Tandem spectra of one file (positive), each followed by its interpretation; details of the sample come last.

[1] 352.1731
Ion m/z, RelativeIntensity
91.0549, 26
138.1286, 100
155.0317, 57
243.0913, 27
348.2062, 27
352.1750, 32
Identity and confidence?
Ion C16H27NNaO6+, likely [M+Na]+ of C16H27NO6; structure open. This scan alone may not settle the call. Confidence 0.90. RT 12.4 min.

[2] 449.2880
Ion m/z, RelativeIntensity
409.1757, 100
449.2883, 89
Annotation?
Ion formula probably C24H42NaO6+. This ion alone may not settle the call. Some main peaks are unassigned, so the spectrum may be mixed. RT 12.4 min.

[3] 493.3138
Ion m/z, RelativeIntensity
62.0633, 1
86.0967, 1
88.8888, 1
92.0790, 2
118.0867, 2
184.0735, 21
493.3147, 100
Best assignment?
Formula: undetermined. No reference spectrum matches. RT 12.5 min.

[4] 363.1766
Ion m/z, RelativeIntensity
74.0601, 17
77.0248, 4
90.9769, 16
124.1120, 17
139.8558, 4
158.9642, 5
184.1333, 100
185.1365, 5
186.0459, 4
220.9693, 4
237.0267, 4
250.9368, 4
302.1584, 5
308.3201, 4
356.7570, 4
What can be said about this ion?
Ranked ion formulas (unconfirmed): C15H27N2O8+ 0.16. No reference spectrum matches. RT 12.5 min.

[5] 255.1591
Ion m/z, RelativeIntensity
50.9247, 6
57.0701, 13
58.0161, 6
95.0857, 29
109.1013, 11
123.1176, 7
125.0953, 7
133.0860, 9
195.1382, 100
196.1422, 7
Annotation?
Neutral losses: C2H4O2 to 195.1382, C6H10O4 to 109.1013. Ion formula probably C14H23O4+. Confidence 0.83. RT 12.5 min.

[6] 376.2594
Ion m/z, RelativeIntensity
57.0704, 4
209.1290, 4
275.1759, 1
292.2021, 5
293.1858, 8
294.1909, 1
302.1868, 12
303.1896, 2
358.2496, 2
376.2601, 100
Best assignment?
Neutral losses: H2O to 358.2496. Likely CC(C)(C)C(=O)Nc1cc(NC(=O)C(C)(C)C)cc(NC(=O)C(C)(C)C)c1 (C21H33N3O3, [M+H]+). Likely class: Benzene and substituted derivatives. Confidence 0.76. RT 12.6 min.
Candidates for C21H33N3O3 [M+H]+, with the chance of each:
  CC(C)(C)C(=O)Nc1cc(NC(=O)C(C)(C)C)cc(NC(=O)C(C)(C)C)c1 76%
  none of these 24%

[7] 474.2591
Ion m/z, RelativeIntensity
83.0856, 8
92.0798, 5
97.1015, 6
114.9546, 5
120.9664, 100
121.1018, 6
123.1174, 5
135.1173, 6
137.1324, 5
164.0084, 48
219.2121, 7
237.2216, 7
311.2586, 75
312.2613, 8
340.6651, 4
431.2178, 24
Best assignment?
Main product ions: 431.2178 C19H37NaO7P+, 311.2586 C19H35O3+, 164.0084 C2H8NNaO4P+, 83.0856 C6H11+. The ion is C21H42NNaO7P+. Likely class: Glycerophospholipids. Confidence 1.00. RT 12.7 min.

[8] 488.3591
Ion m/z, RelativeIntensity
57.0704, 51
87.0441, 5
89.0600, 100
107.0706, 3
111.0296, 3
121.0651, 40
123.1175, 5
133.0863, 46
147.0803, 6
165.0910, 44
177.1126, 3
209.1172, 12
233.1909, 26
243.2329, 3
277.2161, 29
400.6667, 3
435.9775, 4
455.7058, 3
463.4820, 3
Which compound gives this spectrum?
Likely CC(C)(C)CC(C)(C)c1ccc(OCCOCCOCCOCCOCCOCCO)cc1 (C26H46O7, [M+NH4]+). Likely class: Benzene and substituted derivatives. Confidence 0.77. RT 12.9 min.
Candidates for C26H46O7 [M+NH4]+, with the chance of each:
  CC(C)(C)CC(C)(C)c1ccc(OCCOCCOCCOCCOCCOCCO)cc1 77%
  none of these 23%

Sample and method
Sample: method: positive mode, data-dependent MS2, Q Exactive; run type: pooled QC
Dataset: Metabolomics Workbench ST000288 - GNPS - Metabolomic profiling of AML Cell Lines
Repository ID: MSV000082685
